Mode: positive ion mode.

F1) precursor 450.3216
20-100%: 339.2684 [C24H35O+ loss of C2H9NO4]; 414.2978 [C26H40NO3+ loss of 2 H2O]; 415.3054 [C26H41NO3+•]
5-20%: 107.0847 [C8H11+]; 120.0808; 135.1165 [C10H15+]; 145.0985; 147.1182; 149.1255; 161.1338; 163.1470 [C12H19+]; 173.1275; 175.1441; 213.1656; 230.1967; 252.1586 [C14H22NO3+ loss of C12H22O2]; 278.1665; 321.2592 [C24H33+ loss of C2H11NO5]; 432.3093 [C26H42NO4+ loss of H2O]; 433.3081
0-5%: 95.0795; 171.1155 [C13H15+]; 197.1226; 215.1256 [C11H19O4+]; 243.1772
Call: Likely formula C26H43NO5 ([M+H]+, ion C26H44NO5+). Class: Steroids and steroid derivatives. Estimated probability 0.91. RT 194 s.
Candidates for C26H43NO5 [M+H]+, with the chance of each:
  glycodeoxycholic acid, CC(CCC(=O)NCC(=O)O)C1CCC2C3CCC4CC(O)CCC4(C)C3CC(O)C12C: 0.30
  Glycohyodeoxycholic acid, CC(CCC(=O)NCC(=O)O)C1CCC2C3CC(O)C4CC(O)CCC4(C)C3CCC12C: 0.03
  other: 0.67

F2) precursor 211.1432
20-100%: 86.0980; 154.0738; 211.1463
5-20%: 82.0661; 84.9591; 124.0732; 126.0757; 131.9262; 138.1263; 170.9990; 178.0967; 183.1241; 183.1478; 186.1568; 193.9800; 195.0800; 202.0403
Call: Mass differences fit CO to 183.1478. Low-mass fragments fit 82.0661 C5H8N+. RT 191 s.

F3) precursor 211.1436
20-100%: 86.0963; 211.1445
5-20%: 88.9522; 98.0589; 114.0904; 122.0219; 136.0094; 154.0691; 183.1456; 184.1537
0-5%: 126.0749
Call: Tentatively Cyclo(proline-leucine), CC(C)CC1NC(=O)C2CCCN2C1=O or a related isomer (C11H18N2O2, [M+H]+). RT 198 s.

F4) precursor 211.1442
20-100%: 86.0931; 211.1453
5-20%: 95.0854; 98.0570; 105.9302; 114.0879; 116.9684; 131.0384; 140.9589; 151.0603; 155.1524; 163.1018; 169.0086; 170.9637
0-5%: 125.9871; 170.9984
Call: Likely formula C11H18N2O2 ([M+H]+, ion C11H19N2O2+). RT 201 s.

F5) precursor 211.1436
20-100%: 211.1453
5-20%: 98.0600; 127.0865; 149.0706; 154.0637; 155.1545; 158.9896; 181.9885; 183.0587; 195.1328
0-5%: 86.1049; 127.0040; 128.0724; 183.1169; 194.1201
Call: Likely formula C11H18N2O2 ([M+H]+, ion C11H19N2O2+). RT 187 s.

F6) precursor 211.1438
20-100%: 98.0606 [C5H8NO+ loss of C6H11NO]; 211.1447 [precursor]
5-20%: 86.0947; 99.0590; 123.0903 [C7H11N2+ loss of C4H8O2]; 138.1267 [C9H16N+ loss of C2H3NO2]; 141.1348; 151.1006; 154.0724 [C7H10N2O2+•]; 183.1497 [C10H19N2O+ loss of CO]; 188.0230; 196.1001
0-5%: 116.9641; 153.0601; 205.0033
Call: Tentatively Cyclo(proline-leucine), CC(C)CC1NC(=O)C2CCCN2C1=O or a related isomer (C11H18N2O2, [M+H]+). Class: Carboxylic acids and derivatives. Estimated probability 0.63. RT 193 s.
Candidates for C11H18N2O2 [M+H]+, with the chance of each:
  Cyclo(proline-leucine), CC(C)CC1NC(=O)C2CCCN2C1=O: 0.43
  CCCCC1NC(=O)C2CCCN2C1=O: 0.10
  other: 0.47

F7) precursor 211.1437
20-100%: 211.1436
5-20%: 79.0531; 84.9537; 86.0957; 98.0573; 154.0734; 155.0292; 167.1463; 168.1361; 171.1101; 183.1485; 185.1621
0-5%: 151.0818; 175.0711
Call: Likely formula C11H18N2O2 ([M+H]+, ion C11H19N2O2+). RT 201 s.

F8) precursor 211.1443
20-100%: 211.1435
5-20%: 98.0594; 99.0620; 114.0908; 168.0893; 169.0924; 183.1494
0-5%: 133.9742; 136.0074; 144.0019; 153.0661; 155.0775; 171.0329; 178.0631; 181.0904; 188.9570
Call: Likely formula C11H18N2O2 ([M+H]+, ion C11H19N2O2+). RT 200 s.

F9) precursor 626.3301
20-100%: 116.0706 [C5H10NO2+]; 178.0597 [C8H8N3O2+]; 183.1484 [C10H19N2O+]; 188.0432; 206.0554 [C9H8N3O3+]; 211.1415 [C9H17N5O+•]; 229.1592 [C16H21O+]; 273.1339; 301.1299 [C15H17N4O3+]; 326.2079; 398.1824 [C20H24N5O4+]; 399.1877
5-20%: 86.0979; 98.0579; 120.0791; 160.0512; 215.1270; 227.1013 [C10H15N2O4+]; 230.1491 [C10H20N3O3+]; 230.8350; 245.1141; 265.0518; 274.1344; 282.1494; 302.1336; 324.2276 [C17H30N3O3+]; 327.2066 [C20H27N2O2+]; 483.5435; 485.7665; 503.2798; 512.2769; 541.5182; 583.3091; 613.7881; 623.0443; 624.3484
Call: Likely formula C31H43N7O7 ([M+H]+, ion C31H44N7O7+). This scan alone may not settle the call. Estimated probability 0.79. RT 189 s.

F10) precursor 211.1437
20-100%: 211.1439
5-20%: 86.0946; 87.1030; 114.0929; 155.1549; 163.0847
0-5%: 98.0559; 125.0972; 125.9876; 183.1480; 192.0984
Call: The ion is C11H19N2O2+. This scan alone may not settle the call. RT 188 s.

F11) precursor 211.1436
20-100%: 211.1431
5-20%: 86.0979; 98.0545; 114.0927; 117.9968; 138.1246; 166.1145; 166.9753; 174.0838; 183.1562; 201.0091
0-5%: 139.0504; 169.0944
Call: Likely formula C11H18N2O2 ([M+H]+, ion C11H19N2O2+). RT 191 s.

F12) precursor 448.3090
20-100%: 76.0357; 355.2640 [C24H35O2+ loss of C2H7NO3]; 356.2626; 430.2934 [C26H40NO4+ loss of H2O]
5-20%: 99.0773; 105.0682; 110.0711; 115.0542 [C9H7+]; 123.1161 [C9H15+]; 147.1098; 161.1300; 165.0874; 175.0713; 187.1474 [C14H19+]; 199.1497; 215.8631; 221.0958 [C16H13O+]; 229.1576 [C16H21O+]; 269.1758 [C15H25O4+ loss of C11H17NO]; 281.1932; 293.0809; 296.8989; 315.2389; 319.2186; 321.1224; 337.2319; 337.2564; 372.1805; 373.2783; 375.2263; 399.2050; 412.2883; 426.7853; 430.2429; 431.2992; 448.3075 [precursor]
Call: The ion is C26H42NO5+. This scan alone may not settle the call. Estimated probability 0.94. RT 202 s.

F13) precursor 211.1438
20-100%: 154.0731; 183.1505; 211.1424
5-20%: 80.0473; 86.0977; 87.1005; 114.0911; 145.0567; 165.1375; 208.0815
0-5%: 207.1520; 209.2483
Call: The ion is C11H19N2O2+. This scan alone may not settle the call. RT 192 s.

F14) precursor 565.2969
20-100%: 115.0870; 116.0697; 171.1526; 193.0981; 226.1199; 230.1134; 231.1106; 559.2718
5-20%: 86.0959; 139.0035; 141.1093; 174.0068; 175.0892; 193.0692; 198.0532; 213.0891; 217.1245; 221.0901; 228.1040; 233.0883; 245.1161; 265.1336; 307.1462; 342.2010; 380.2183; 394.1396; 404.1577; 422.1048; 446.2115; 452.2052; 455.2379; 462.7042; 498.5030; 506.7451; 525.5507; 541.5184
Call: Low-mass fragments fit 116.0697 C5H10NO2+, 115.0870 C5H11N2O+, 86.0959 C5H12N+. RT 191 s.

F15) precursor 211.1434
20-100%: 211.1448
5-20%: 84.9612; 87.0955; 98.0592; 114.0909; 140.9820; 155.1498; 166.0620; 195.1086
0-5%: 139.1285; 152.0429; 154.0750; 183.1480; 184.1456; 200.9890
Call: Tentatively Cyclo(proline-leucine), CC(C)CC1NC(=O)C2CCCN2C1=O or a related isomer (C11H18N2O2, [M+H]+). RT 196 s.

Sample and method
Species named by the depositors: Homo sapiens
Mass spectrometer: maXis
Preparation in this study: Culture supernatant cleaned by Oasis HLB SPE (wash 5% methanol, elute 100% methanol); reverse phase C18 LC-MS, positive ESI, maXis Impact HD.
Setting: aerobic
Medium: brain heart infusion broth
Strain: Klebsiella oxytoca MIT 10-5244
Extract: SPE, 100% methanol elution
Material: culture supernatant
Method: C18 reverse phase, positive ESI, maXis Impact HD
Study: HMP cultures full set
Tags: bacteria, cultures, gut
